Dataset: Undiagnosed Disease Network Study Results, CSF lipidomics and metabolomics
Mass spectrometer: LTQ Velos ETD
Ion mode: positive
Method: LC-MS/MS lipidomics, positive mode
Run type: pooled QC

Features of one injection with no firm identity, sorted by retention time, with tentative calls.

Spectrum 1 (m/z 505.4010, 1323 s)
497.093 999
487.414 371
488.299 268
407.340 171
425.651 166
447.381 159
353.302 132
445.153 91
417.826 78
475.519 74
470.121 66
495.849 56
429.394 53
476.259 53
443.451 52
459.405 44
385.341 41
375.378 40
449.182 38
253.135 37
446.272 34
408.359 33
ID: Ion formula probably C30H53N2O4+. A better scan would help confirm this.

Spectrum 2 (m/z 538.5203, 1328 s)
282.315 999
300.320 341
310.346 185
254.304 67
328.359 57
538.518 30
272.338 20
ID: Ion formula C34H68NO3+; adduct and structure open. A better scan would help confirm this.

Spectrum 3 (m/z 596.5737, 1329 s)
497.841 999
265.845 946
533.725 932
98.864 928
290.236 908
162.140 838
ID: Reads as inorganic or metal-containing ion.

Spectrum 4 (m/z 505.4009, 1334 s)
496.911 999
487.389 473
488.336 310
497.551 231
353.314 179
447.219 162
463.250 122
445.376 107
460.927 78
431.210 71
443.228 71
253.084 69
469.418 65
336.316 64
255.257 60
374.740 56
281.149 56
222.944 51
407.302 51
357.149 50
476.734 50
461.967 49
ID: Ion formula probably C30H53N2O4+. A better scan would help confirm this.

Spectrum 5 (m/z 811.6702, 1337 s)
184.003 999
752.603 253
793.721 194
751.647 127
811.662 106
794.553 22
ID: Ion formula probably C47H92N2O6P+. A better scan would help confirm this.

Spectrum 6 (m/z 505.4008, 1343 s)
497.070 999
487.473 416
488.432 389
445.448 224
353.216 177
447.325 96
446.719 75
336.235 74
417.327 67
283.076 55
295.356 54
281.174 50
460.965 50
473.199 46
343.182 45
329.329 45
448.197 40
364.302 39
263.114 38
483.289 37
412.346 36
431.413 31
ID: Ion formula probably C30H53N2O4+. A better scan would help confirm this.

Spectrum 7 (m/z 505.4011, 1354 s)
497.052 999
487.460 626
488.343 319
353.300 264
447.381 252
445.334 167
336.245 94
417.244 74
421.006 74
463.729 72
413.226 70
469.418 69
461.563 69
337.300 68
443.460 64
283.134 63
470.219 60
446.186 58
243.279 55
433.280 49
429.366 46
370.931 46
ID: Ion formula probably C30H53N2O4+. A better scan would help confirm this.

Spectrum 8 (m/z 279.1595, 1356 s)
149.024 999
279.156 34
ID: C16H23O4+; most likely C16H22O4 as [M+H]+. No structure assigned.
Chance of each structure for C16H22O4 [M+H]+: Dibutyl phthalate, CCCCOC(=O)c1ccccc1C(=O)OCCCC (0.30) | Octyl hydrogen phthalate, CCCCCCCCOC(=O)c1ccccc1C(=O)O (0.07) | Diisobutyl phthalate, CC(C)COC(=O)c1ccccc1C(=O)OCC(C)C (0.07) | other (0.56)
Peak assignments: 149.024 C8H5O3+ (loss of C8H18O)

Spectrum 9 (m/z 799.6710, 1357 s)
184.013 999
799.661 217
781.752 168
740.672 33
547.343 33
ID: C46H92N2O6P+; most likely C46H91N2O6P as [M+H]+. No structure assigned. A better scan would help confirm this.

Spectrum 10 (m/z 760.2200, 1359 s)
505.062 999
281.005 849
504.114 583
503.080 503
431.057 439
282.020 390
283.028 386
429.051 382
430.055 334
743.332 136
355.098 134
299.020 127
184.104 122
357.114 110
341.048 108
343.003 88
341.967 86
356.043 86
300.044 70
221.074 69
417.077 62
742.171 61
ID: Reads as siloxane background ion. A better scan would help confirm this.

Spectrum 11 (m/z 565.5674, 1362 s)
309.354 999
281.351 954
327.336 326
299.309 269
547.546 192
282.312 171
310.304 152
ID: Ion formula C36H73N2O2+; adduct and structure open. A better scan would help confirm this. Some main peaks are unassigned, so the spectrum may be mixed.

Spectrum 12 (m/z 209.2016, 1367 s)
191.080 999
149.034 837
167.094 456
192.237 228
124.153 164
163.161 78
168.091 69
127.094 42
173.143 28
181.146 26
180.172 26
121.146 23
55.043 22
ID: Ion formula C13H25N2+; adduct and structure open. A better scan would help confirm this.

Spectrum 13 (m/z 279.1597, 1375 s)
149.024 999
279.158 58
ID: C16H23O4+; most likely C16H22O4 as [M+H]+. No structure assigned.
Chance of each structure for C16H22O4 [M+H]+: Dibutyl phthalate, CCCCOC(=O)c1ccccc1C(=O)OCCCC (0.27) | Octyl hydrogen phthalate, CCCCCCCCOC(=O)c1ccccc1C(=O)O (0.05) | Diisobutyl phthalate, CC(C)COC(=O)c1ccccc1C(=O)OCC(C)C (0.05) | other (0.63)
Peak assignments: 149.024 C8H5O3+ (loss of C8H18O) | 279.158 C16H23O4+ (precursor)

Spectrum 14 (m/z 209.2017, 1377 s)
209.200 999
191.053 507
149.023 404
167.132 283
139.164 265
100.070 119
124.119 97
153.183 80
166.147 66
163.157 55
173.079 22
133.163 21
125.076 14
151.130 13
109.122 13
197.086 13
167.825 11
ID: Ion formula C13H25N2+; adduct and structure open. A better scan would help confirm this.

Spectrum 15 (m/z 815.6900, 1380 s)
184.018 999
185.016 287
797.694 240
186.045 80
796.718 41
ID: Ion formula probably C47H94N2O6P+. What was isolated is the M+2 isotope of that ion.
